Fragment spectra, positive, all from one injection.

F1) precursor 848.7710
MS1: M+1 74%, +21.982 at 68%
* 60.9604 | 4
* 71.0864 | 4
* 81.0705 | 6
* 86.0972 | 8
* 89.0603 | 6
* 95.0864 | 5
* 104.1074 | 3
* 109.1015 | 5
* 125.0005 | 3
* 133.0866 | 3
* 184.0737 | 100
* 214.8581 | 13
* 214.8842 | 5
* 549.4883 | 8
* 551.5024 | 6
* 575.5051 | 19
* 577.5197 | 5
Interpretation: By mass alone: 95.0864 C7H11+, 89.0603 C4H9O2+, 86.0972 C5H12N+, 81.0705 C6H9+. Formula: undetermined. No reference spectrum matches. Observed at 7.6 min.

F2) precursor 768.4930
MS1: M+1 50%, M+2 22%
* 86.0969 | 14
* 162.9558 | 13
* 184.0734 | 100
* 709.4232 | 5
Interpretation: Ion formula probably C40H76KNO8P+. Class: Glycerophospholipids. Another ion of the same compound would help confirm this. Estimated probability 0.89. Observed at 8.9 min.
Peak formulas, by exact mass: 86.0969 C5H12N+; 162.9558 C2H5KO4P+; 709.4232 C37H67KO8P+ loss of C3H9N

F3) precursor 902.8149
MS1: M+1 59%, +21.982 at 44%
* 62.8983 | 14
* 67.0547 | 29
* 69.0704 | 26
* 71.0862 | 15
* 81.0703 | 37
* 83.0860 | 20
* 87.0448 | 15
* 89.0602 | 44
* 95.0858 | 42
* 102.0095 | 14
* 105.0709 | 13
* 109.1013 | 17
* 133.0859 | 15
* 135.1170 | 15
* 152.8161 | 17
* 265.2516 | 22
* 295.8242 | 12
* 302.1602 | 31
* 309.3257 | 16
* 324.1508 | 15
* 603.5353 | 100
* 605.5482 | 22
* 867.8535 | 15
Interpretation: Ion formula probably C57H108NO6+. Class: Glycerolipids. Estimated probability 0.76. Observed at 7.7 min.
Peak formulas, by exact mass: 67.0547 C5H7+; 69.0704 C5H9+; 71.0862 C5H11+; 81.0703 C6H9+; 83.0860 C6H11+; 87.0448 C4H7O2+; 95.0858 C7H11+; 105.0709 C8H9+; 109.1013 C8H13+; 135.1170 C10H15+; 302.1602 C14H24NO6+; 603.5353 C39H71O4+

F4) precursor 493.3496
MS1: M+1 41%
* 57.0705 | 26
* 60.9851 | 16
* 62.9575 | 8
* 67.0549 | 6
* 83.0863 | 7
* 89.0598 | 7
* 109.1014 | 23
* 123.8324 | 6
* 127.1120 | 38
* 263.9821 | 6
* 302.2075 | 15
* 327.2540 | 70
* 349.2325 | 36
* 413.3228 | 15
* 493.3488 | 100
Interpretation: By mass alone: 127.1120 C8H15O+, 109.1014 C8H13+, 89.0598 C4H9O2+, 83.0863 C6H11+, 67.0549 C5H7+, 57.0705 C4H9+. Formula: undetermined. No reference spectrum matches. Observed at 7.7 min.

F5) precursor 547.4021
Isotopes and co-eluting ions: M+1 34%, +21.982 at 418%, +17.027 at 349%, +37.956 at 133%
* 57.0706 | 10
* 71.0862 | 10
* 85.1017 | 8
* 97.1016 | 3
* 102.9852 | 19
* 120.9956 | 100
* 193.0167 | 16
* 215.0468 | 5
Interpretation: Ion formula probably C30H59O6S+. Another ion of the same compound would help confirm this. Estimated probability 0.86. Observed at 8.7 min.
Peak formulas, by exact mass: 57.0706 C4H9+; 71.0862 C5H11+; 85.1017 C6H13+; 102.9852 C3H3O2S+; 120.9956 C3H5O3S+; 193.0167 C6H9O5S+

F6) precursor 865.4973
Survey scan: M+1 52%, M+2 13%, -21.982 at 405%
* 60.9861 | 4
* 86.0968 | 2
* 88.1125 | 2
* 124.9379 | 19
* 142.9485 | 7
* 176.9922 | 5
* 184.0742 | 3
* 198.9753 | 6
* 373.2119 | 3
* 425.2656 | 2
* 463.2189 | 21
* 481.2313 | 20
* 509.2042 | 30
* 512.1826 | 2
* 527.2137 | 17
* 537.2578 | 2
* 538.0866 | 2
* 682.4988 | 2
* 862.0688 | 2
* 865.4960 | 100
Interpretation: By mass alone: 88.1125 C5H14N+, 86.0968 C5H12N+. Formula: undetermined. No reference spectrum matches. Observed at 8.3 min.

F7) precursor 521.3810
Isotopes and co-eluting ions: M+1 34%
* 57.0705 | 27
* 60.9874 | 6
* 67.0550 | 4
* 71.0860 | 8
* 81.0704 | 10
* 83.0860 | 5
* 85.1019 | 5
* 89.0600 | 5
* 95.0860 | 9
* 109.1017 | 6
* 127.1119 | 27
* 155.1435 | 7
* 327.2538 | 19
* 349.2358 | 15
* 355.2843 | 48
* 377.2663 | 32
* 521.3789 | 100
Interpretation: By mass alone: 155.1435 C10H19O+, 109.1017 C8H13+, 95.0860 C7H11+, 89.0600 C4H9O2+, 85.1019 C6H13+, 83.0860 C6H11+, 81.0704 C6H9+, 71.0860 C5H11+, 67.0550 C5H7+, 57.0705 C4H9+. Candidate ion formulas, none certain: C26H53N2O8+ (score 0.24, explains 96%). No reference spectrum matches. Observed at 8.2 min.

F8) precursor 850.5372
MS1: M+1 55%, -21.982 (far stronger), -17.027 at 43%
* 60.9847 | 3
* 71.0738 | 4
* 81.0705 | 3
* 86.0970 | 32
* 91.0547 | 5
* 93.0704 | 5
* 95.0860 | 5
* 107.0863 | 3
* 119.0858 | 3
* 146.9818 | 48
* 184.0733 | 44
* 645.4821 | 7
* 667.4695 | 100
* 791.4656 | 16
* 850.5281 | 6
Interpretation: Likely formula C48H78NO8P ([M+Na]+, ion C48H78NNaO8P+). Class: Glycerophospholipids. Estimated probability 0.89. Observed at 8.2 min.
Peak formulas, by exact mass: 86.0970 C5H12N+; 91.0547 C7H7+; 93.0704 C7H9+; 95.0860 C7H11+; 146.9818 C2H5NaO4P+; 791.4656 C45H69NaO8P+ loss of C3H9N

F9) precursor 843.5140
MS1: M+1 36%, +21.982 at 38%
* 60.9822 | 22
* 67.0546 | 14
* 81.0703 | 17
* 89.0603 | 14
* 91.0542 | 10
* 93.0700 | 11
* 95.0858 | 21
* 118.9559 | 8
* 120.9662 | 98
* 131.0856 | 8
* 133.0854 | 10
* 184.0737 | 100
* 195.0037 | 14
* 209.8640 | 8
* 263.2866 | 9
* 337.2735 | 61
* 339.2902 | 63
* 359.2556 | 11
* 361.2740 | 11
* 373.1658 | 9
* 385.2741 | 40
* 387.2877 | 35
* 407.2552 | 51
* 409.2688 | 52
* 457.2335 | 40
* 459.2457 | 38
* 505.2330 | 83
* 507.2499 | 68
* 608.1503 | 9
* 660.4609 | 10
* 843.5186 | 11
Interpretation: By mass alone: 131.0856 C10H11+, 95.0858 C7H11+, 93.0700 C7H9+, 91.0542 C7H7+, 89.0603 C4H9O2+, 81.0703 C6H9+, 67.0546 C5H7+. Formula: undetermined. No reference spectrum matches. Observed at 8.2 min.

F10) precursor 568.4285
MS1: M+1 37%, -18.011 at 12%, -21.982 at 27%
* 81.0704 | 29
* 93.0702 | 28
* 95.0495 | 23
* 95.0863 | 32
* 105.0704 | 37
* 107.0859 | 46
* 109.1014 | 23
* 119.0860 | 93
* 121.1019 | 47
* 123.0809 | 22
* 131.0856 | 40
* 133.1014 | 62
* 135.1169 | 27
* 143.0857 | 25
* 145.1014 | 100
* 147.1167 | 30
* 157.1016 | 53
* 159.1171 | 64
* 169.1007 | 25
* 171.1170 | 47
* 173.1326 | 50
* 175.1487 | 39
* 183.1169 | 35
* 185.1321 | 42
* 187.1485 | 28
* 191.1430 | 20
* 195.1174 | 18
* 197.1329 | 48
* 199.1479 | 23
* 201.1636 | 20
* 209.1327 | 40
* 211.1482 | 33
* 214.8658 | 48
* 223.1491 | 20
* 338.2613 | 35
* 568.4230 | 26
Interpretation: By mass alone: 173.1326 C13H17+, 171.1170 C13H15+, 159.1171 C12H15+, 157.1016 C12H13+, 145.1014 C11H13+, 143.0857 C11H11+, 135.1169 C10H15+, 133.1014 C10H13+, 131.0856 C10H11+, 123.0809 C8H11O+, 121.1019 C9H13+, 119.0860 C9H11+, 109.1014 C8H13+, 107.0859 C8H11+, 105.0704 C8H9+, 95.0863 C7H11+, 95.0495 C6H7O+, 93.0702 C7H9+, 81.0704 C6H9+. Candidate ion formulas, none certain: C36H59NO2P+ (score 0.17, explains 90%). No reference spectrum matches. Observed at 7.4 min.

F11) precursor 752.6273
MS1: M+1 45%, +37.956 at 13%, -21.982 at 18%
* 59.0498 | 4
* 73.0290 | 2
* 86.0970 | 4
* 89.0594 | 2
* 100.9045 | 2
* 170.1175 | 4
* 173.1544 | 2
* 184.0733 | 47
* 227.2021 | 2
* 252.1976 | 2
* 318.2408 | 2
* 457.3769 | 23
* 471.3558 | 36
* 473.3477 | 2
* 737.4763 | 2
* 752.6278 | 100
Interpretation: By mass alone: 86.0970 C5H12N+, 59.0498 C3H7O+. Formula: undetermined. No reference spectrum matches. Observed at 7.7 min.

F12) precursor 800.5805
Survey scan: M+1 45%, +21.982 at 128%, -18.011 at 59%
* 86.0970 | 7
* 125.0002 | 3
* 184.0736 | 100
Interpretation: Ion formula probably C44H83NO9P+. Class: Glycerophospholipids. Estimated probability 0.88. Observed at 7.3 min.
Peak formulas, by exact mass: 86.0970 C5H12N+; 184.0736 C5H15NO4P+

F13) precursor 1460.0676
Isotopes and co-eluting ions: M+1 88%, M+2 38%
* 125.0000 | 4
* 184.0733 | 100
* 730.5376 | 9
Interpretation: Probably PC 32:2, C40H76NO8P, as [2M+H]+. Another ion of the same compound would help confirm this. Estimated probability 0.78. Observed at 8.9 min.
Peak formulas, by exact mass: 184.0733 C5H15NO4P+

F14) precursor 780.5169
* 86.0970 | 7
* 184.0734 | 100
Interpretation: Ion formula probably C43H75NO9P+. Class: Glycerophospholipids. Estimated probability 0.68. The spectrum may be mixed. Observed at 7.8 min.
Peak formulas, by exact mass: 86.0970 C5H12N+; 184.0734 C5H15NO4P+

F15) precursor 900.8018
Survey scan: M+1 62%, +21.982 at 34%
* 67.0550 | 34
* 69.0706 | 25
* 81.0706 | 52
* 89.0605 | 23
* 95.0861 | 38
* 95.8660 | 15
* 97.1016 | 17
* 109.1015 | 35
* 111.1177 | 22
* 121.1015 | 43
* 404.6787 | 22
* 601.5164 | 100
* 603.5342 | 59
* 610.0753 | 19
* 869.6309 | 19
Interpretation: Ion formula C57H106NO6+; adduct and structure open. Estimated probability 1.00. Observed at 7.1 min.
Peak formulas, by exact mass: 67.0550 C5H7+; 69.0706 C5H9+; 81.0706 C6H9+; 95.0861 C7H11+; 97.1016 C7H13+; 109.1015 C8H13+; 111.1177 C8H15+; 121.1015 C9H13+

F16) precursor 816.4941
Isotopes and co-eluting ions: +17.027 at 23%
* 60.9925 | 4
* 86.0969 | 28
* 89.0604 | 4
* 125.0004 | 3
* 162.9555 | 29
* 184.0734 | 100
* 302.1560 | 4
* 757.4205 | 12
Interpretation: Probably PC 36:6, C44H76NO8P, as [M+K]+. Another ion of the same compound would help confirm this. Estimated probability 0.81. Observed at 8.5 min.
Peak formulas, by exact mass: 86.0969 C5H12N+; 162.9555 C2H5KO4P+; 757.4205 C41H67KO8P+ loss of C3H9N

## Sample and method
Organism or sample type: Mus musculus
Mass spectrometer: Thermo Q Exactive HF-X Orbitrap
Strain: C57BL/6J
Extract: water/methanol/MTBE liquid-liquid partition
Genotype: p53 K316P mutant
Method: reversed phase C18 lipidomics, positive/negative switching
Material: liver
Sample: chromatography: Reversed phase; Acquity BEH C18 (100 x 2.1mm, 1.7um)
Data set: p53 K316P mutation results in increased liver triglyceride levels and increased rates of de novo lipogenesis.
